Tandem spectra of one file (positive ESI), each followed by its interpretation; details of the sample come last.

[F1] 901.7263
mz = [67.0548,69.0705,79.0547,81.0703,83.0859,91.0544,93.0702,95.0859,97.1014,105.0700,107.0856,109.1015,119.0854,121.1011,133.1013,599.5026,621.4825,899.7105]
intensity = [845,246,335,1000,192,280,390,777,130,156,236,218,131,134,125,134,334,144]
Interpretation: Ion formula probably C57H98NaO6+. It comes off at 4.7 min.
Peaks:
67.0548: C5H7+
69.0705: C5H9+
79.0547: C6H7+
81.0703: C6H9+
83.0859: C6H11+
91.0544: C7H7+
93.0702: C7H9+
95.0859: C7H11+
97.1014: C7H13+
105.0700: C8H9+
107.0856: C8H11+
109.1015: C8H13+
119.0854: C9H11+
121.1011: C9H13+
133.1013: C10H13+

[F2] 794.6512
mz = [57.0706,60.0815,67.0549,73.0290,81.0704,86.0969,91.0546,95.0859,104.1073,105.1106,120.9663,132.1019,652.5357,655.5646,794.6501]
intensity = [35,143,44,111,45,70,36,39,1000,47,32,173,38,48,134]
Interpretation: Fragments with one fitting formula: 132.1019 C6H14NO2+, 104.1073 C5H14NO+, 86.0969 C5H12N+, 73.0290 C3H5O2+, 60.0815 C3H10N+. Commonly read as 104.1073 (choline), though other structures fit. Formula: undetermined. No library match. It comes off at 4.5 min.

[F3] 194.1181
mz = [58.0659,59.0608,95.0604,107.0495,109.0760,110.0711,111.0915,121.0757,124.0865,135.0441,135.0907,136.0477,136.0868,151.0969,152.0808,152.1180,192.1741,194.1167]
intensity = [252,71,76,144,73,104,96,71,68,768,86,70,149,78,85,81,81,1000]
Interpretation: Ion C11H16NO2+, likely [M+H]+ of C11H15NO2; structure open. It comes off at 4.7 min.
Peaks:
58.0659: C3H8N+
107.0495: C7H7O+ (C4H9NO lost)
135.0441: C8H7O2+ (C3H9N lost)
194.1167: C11H16NO2+ precursor

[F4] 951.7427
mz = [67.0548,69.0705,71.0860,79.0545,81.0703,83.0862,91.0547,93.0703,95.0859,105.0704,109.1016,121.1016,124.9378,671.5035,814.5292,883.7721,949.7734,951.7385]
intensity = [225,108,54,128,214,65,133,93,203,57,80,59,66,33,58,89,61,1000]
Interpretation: Ion formula probably C61H100NaO6+. It comes off at 4.6 min.
Peaks:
67.0548: C5H7+
69.0705: C5H9+
71.0860: C5H11+
79.0545: C6H7+
81.0703: C6H9+
83.0862: C6H11+
91.0547: C7H7+
93.0703: C7H9+
95.0859: C7H11+
105.0704: C8H9+
109.1016: C8H13+
121.1016: C9H13+
951.7385: C61H100NaO6+ precursor

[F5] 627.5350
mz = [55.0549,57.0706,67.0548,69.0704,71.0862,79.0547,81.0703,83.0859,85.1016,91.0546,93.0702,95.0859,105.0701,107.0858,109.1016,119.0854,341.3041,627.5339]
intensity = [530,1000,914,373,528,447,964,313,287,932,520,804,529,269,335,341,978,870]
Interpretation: Ion formula probably C41H71O4+. It comes off at 4.7 min.
Peaks:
55.0549: C4H7+
57.0706: C4H9+
67.0548: C5H7+
69.0704: C5H9+
71.0862: C5H11+
79.0547: C6H7+
81.0703: C6H9+
83.0859: C6H11+
85.1016: C6H13+
91.0546: C7H7+
93.0702: C7H9+
95.0859: C7H11+
105.0701: C8H9+
107.0858: C8H11+
109.1016: C8H13+
119.0854: C9H11+
627.5339: C41H71O4+ precursor

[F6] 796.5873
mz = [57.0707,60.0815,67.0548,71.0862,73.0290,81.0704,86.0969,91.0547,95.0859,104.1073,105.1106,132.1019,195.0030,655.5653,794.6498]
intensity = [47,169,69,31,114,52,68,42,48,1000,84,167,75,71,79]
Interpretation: Tentatively the lipid PE 40:4 (C45H82NO8P, [M+H]+). It comes off at 4.7 min.
Peaks:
57.0707: C4H9+
60.0815: C3H10N+
67.0548: C5H7+
73.0290: C3H5O2+
81.0704: C6H9+
86.0969: C5H12N+
91.0547: C7H7+
95.0859: C7H11+
104.1073: C5H14NO+
132.1019: C6H14NO2+
655.5653: C43H75O4+

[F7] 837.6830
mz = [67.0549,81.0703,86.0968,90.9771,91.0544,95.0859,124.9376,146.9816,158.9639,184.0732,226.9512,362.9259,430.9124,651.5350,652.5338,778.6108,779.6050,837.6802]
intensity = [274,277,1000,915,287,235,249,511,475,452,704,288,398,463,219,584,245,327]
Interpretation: Tentatively the lipid SM 42:1;O2 (C47H95N2O6P, [M+Na]+). It comes off at 4.5 min.
Peaks:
67.0549: C5H7+
81.0703: C6H9+
86.0968: C5H12N+
91.0544: C7H7+
95.0859: C7H11+
146.9816: C2H5NaO4P+
778.6108: C44H86NNaO6P+ (C3H9N lost)
779.6050: C43H85N2NaO6P+ (C4H10 lost)
837.6802: C47H95N2NaO6P+ precursor

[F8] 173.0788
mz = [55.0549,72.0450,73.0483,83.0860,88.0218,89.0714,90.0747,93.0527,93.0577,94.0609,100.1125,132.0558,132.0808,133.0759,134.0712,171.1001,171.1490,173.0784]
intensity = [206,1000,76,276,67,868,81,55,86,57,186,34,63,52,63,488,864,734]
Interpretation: Fragments with one fitting formula: 134.0712 C7H8N3+. Formula: undetermined. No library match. It comes off at 4.7 min.

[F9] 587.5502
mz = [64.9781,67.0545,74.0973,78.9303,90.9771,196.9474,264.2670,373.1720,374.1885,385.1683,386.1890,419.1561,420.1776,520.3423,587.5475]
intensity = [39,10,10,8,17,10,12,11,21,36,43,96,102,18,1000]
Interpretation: Composition C36H72N2NaO2+; not identified further. Another ion of the same compound would help confirm this. It comes off at 4.7 min.

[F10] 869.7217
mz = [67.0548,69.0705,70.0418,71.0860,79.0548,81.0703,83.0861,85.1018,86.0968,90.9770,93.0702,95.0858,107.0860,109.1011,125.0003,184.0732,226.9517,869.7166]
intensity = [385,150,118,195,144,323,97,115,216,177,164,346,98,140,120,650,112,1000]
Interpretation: Fragments with one fitting formula: 109.1011 C8H13+, 107.0860 C8H11+, 95.0858 C7H11+, 93.0702 C7H9+, 86.0968 C5H12N+, 85.1018 C6H13+, 83.0861 C6H11+, 81.0703 C6H9+, 79.0548 C6H7+, 71.0860 C5H11+, 69.0705 C5H9+, 67.0548 C5H7+. Formula: undetermined. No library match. It comes off at 4.6 min.

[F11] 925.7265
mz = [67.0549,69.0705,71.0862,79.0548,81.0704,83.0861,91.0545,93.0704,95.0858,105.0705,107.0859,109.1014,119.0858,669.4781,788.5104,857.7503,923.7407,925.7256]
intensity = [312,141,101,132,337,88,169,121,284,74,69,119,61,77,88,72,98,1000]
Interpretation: Ion formula probably C59H98NaO6+. It comes off at 4.7 min.
Peaks:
67.0549: C5H7+
69.0705: C5H9+
71.0862: C5H11+
79.0548: C6H7+
81.0704: C6H9+
83.0861: C6H11+
91.0545: C7H7+
93.0704: C7H9+
95.0858: C7H11+
105.0705: C8H9+
107.0859: C8H11+
109.1014: C8H13+
119.0858: C9H11+
925.7256: C59H98NaO6+ precursor

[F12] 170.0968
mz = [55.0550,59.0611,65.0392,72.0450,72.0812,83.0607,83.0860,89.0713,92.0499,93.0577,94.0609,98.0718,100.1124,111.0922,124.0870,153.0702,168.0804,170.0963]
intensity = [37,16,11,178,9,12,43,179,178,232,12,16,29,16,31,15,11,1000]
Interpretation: Composition C12H12N+; not identified further. It comes off at 4.7 min.

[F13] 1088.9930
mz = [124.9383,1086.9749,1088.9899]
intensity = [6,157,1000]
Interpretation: Ion formula probably C70H131NNaO5+. Another ion of the same compound would help confirm this. It comes off at 4.6 min.

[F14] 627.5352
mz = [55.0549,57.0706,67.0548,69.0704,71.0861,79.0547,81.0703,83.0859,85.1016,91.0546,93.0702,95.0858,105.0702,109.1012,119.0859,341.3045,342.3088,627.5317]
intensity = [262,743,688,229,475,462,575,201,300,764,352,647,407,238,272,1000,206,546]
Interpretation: Formula candidates: C41H71O4+ (93% of fragment height). If right, neutral C41H70O4, [M+H]+. Assuming C41H71O4+: main product ions: 341.3045 C21H41O3+, 119.0859 C9H11+, 109.1012 C8H13+, 105.0702 C8H9+, 95.0858 C7H11+, 93.0702 C7H9+, 91.0546 C7H7+, 85.1016 C6H13+, 83.0859 C6H11+, 81.0703 C6H9+, 79.0547 C6H7+, 71.0861 C5H11+, 69.0704 C5H9+, 67.0548 C5H7+, 57.0706 C4H9+, 55.0549 C4H7+. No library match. It comes off at 4.5 min.

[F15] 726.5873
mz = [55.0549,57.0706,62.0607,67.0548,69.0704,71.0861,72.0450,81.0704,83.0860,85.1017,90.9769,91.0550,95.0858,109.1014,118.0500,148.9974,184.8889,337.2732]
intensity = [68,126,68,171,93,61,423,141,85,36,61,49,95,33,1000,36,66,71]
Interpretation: Formula candidates: C42H80NO8+ (86% of fragment height). If right, neutral C42H79NO8, [M+H]+. Assuming C42H80NO8+: peaks explained: 337.2732 C21H37O3+, 118.0500 C4H8NO3+, 95.0858 C7H11+, 91.0550 C7H7+, 83.0860 C6H11+, 81.0704 C6H9+, 72.0450 C3H6NO+, 71.0861 C5H11+, 69.0704 C5H9+, 67.0548 C5H7+, 62.0607 C2H8NO+, 57.0706 C4H9+, 55.0549 C4H7+. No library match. It comes off at 4.7 min.

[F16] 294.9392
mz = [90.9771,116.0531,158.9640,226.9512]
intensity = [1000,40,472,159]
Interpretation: Reads as inorganic or metal-containing ion. It comes off at 4.7 min.

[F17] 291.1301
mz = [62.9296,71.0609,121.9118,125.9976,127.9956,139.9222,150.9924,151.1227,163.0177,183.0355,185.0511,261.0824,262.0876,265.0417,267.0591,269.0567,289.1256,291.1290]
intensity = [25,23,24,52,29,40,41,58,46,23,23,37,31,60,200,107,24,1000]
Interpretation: Composition C20H20P+; not identified further. It comes off at 4.6 min.

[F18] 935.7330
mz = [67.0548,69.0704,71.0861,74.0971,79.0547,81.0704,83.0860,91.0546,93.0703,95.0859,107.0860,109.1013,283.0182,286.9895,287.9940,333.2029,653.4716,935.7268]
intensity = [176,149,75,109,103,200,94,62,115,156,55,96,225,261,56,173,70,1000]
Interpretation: Fragments with one fitting formula: 109.1013 C8H13+, 107.0860 C8H11+, 95.0859 C7H11+, 93.0703 C7H9+, 91.0546 C7H7+, 83.0860 C6H11+, 81.0704 C6H9+, 79.0547 C6H7+, 74.0971 C4H12N+, 71.0861 C5H11+, 69.0704 C5H9+, 67.0548 C5H7+. Commonly read as 91.0546 (benzyl or tropylium), though other structures fit. Formula: undetermined. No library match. It comes off at 4.6 min.

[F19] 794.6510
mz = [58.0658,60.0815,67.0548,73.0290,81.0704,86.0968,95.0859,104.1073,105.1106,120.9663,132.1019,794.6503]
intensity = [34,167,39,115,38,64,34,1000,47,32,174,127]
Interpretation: Ion formula probably C47H88NO8+. It comes off at 4.7 min.
Peaks:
60.0815: C3H10N+
73.0290: C3H5O2+
86.0968: C5H12N+
104.1073: C5H14NO+
132.1019: C6H14NO2+
794.6503: C47H88NO8+ precursor

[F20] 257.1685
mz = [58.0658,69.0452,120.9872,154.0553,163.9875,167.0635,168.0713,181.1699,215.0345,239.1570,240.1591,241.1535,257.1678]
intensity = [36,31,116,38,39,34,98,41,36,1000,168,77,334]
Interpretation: Ion formula probably C13H25N2OS+. It comes off at 4.7 min.

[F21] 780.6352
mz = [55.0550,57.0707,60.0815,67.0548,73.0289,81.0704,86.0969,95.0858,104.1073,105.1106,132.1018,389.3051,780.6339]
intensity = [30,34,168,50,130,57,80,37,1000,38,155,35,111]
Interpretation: Ion C46H86NO8+, likely [M]+ of C46H86NO8; structure open. Class: Glycerolipids. A better scan would help confirm this. It comes off at 4.7 min.
Peaks:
60.0815: C3H10N+
67.0548: C5H7+
73.0289: C3H5O2+
81.0704: C6H9+
86.0969: C5H12N+
104.1073: C5H14NO+
132.1018: C6H14NO2+
780.6339: C46H86NO8+ precursor

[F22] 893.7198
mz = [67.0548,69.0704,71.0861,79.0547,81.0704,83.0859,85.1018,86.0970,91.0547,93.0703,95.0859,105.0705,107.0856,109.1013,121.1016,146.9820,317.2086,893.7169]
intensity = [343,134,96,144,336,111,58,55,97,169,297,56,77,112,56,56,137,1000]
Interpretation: Fragments with one fitting formula: 121.1016 C9H13+, 109.1013 C8H13+, 107.0856 C8H11+, 105.0705 C8H9+, 95.0859 C7H11+, 93.0703 C7H9+, 91.0547 C7H7+, 86.0970 C5H12N+, 85.1018 C6H13+, 83.0859 C6H11+, 81.0704 C6H9+, 79.0547 C6H7+, 71.0861 C5H11+, 69.0704 C5H9+, 67.0548 C5H7+. Commonly read as 91.0547 (benzyl or tropylium), 86.0970 (leucine or isoleucine immonium), though other structures fit. Formula: undetermined. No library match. It comes off at 4.6 min.

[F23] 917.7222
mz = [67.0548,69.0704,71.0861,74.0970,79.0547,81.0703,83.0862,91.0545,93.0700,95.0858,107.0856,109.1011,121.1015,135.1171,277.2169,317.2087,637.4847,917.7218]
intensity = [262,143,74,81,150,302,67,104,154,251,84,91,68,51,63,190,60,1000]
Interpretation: Ion C57H98NaO7+, likely [M+Na]+ of C57H98O7; structure open. It comes off at 4.5 min.
Peaks:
67.0548: C5H7+
69.0704: C5H9+
71.0861: C5H11+
79.0547: C6H7+
81.0703: C6H9+
83.0862: C6H11+
91.0545: C7H7+
93.0700: C7H9+
95.0858: C7H11+
107.0856: C8H11+
109.1011: C8H13+
121.1015: C9H13+
135.1171: C10H15+
277.2169: C18H29O2+
317.2087: C18H30NaO3+
637.4847: C41H65O5+
917.7218: C57H98NaO7+ precursor

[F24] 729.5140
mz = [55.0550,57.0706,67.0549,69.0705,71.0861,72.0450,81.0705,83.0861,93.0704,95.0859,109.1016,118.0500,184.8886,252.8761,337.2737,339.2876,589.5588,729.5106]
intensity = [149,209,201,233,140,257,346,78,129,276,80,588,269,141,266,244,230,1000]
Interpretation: Fragments with one fitting formula: 118.0500 C4H8NO3+, 109.1016 C8H13+, 95.0859 C7H11+, 93.0704 C7H9+, 83.0861 C6H11+, 81.0705 C6H9+, 72.0450 C3H6NO+, 71.0861 C5H11+, 69.0705 C5H9+, 67.0549 C5H7+, 57.0706 C4H9+, 55.0550 C4H7+. Formula: undetermined. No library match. It comes off at 4.7 min.

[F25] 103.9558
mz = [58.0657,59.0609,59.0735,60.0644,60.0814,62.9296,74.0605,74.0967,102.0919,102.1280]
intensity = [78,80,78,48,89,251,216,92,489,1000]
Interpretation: Formula: undetermined. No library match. It comes off at 4.6 min.

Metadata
MS platform: Q Exactive Plus
Method: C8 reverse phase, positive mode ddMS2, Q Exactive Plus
Run type: blank
Study: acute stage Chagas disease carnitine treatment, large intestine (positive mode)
